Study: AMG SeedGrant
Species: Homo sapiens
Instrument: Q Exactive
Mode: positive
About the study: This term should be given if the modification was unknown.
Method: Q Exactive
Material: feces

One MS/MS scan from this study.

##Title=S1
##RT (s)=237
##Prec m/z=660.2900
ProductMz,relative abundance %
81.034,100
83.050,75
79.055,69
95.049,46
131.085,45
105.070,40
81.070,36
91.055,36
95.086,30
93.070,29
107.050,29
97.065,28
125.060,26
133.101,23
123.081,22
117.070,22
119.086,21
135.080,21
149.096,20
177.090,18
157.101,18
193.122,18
By mass alone: 157.101 C12H13+, 133.101 C10H13+, 131.085 C10H11+, 119.086 C9H11+, 117.070 C9H9+, 105.070 C8H9+, 95.086 C7H11+, 93.070 C7H9+, 91.055 C7H7+, 81.070 C6H9+, 79.055 C6H7+.
